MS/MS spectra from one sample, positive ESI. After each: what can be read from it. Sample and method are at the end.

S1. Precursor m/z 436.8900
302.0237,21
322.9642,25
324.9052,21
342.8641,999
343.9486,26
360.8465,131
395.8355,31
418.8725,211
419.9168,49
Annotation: Reads as inorganic or metal-containing ion. Elutes at 316 s.

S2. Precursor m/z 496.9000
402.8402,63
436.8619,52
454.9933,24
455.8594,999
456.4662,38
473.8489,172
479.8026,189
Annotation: Reads as inorganic or metal-containing ion. A better scan would help confirm this. Elutes at 316 s.

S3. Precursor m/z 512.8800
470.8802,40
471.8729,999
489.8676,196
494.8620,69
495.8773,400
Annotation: Reads as inorganic or metal-containing ion. Elutes at 318 s.

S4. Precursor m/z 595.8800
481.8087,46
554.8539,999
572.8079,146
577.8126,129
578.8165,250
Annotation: Reads as inorganic or metal-containing ion. Elutes at 320 s.

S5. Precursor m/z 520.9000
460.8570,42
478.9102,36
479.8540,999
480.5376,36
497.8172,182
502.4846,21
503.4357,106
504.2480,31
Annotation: Reads as inorganic or metal-containing ion. A better scan would help confirm this. Elutes at 321 s.

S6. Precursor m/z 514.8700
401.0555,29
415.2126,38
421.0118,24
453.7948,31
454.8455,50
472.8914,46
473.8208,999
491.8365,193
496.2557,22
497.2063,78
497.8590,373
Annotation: Reads as inorganic or metal-containing ion. Elutes at 323 s.

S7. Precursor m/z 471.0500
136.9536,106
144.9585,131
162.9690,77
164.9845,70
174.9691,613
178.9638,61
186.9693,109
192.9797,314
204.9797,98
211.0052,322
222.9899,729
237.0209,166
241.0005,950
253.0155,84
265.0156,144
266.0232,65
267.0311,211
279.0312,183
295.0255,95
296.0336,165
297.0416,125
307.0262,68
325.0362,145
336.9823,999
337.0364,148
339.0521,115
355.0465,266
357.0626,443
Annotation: Ranked ion formulas (unconfirmed): C18H19N2O9S2+, score 0.31. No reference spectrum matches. Elutes at 326 s.

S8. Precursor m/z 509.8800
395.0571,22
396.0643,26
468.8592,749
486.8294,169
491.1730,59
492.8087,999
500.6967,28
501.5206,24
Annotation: Reads as inorganic or metal-containing ion. Elutes at 331 s.

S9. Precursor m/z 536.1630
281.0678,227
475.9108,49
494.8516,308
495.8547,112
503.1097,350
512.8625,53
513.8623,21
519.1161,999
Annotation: Reads as siloxane background ion. A better scan would help confirm this. Elutes at 332 s.

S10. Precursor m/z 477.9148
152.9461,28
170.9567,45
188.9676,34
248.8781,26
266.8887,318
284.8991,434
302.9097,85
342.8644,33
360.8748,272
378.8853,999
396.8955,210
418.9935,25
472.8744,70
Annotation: Reads as inorganic or metal-containing ion. Elutes at 333 s.

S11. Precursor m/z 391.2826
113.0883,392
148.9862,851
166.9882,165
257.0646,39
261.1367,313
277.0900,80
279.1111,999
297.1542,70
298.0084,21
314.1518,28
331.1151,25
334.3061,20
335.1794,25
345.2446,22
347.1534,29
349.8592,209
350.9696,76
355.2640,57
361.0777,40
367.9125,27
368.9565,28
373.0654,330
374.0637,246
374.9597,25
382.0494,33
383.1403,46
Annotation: Ion formula probably C24H39O4+. A better scan would help confirm this. Much of the strong signal is not assigned to this ion. Elutes at 341 s.

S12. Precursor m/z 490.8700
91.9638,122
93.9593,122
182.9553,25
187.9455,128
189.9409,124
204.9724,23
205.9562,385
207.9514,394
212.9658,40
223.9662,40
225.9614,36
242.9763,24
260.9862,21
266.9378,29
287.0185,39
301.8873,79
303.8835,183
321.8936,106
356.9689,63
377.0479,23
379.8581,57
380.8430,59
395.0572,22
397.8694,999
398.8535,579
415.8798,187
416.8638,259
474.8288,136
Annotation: Reads as inorganic or metal-containing ion. Elutes at 344 s.

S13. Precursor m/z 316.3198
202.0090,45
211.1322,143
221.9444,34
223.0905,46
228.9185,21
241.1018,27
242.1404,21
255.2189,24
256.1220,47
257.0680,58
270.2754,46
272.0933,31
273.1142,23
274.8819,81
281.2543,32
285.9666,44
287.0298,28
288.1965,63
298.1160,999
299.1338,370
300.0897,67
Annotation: Ion formula probably C19H42NO2+. Much of the strong signal is not assigned to this ion. Elutes at 348 s.

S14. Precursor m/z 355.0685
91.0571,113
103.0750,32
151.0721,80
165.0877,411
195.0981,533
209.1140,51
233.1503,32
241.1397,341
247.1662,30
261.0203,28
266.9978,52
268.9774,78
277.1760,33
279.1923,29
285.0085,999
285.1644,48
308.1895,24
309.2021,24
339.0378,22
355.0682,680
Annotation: Reads as siloxane background ion. Elutes at 349 s.

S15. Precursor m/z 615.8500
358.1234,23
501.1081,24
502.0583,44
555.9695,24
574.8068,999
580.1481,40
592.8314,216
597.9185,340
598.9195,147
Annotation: Reads as inorganic or metal-containing ion. A better scan would help confirm this. Elutes at 351 s.

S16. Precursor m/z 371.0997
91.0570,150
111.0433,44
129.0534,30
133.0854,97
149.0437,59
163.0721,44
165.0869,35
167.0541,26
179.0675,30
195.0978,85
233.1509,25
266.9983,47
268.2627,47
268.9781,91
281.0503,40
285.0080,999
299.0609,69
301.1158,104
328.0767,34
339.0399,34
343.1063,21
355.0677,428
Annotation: Reads as siloxane background ion. A better scan would help confirm this. Elutes at 352 s.

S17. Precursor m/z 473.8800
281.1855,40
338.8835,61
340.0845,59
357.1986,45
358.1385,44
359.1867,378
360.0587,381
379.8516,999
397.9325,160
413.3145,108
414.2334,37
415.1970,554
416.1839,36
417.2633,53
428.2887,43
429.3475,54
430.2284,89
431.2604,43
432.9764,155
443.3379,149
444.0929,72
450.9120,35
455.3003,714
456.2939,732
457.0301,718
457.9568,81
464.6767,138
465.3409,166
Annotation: Reads as inorganic or metal-containing ion. A better scan would help confirm this. Elutes at 362 s.

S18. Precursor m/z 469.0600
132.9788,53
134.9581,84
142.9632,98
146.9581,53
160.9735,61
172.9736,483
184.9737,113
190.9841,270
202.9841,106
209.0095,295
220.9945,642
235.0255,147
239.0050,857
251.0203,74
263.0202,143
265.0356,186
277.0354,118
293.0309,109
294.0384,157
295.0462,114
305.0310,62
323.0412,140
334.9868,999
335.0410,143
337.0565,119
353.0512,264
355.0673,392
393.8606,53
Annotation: Reads as metal adduct ion. Elutes at 365 s.

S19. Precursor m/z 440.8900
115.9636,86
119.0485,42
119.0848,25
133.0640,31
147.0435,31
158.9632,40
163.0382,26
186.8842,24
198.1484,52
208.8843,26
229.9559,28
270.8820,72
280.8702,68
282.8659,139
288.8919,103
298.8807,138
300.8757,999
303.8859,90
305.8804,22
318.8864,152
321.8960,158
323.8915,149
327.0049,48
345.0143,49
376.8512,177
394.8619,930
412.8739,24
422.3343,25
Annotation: Reads as inorganic or metal-containing ion. Elutes at 368 s.

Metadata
Source: Homo sapiens
Instrument: LTQ Orbitrap Velos
Preparation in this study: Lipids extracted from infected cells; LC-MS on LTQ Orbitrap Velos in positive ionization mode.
Sample: strain: 2B4; method: lipidomics, positive ionization, LTQ Orbitrap Velos; time: 72 h post-infection; material: cells; dose: MOI 5; treatment: mock infection
Dataset: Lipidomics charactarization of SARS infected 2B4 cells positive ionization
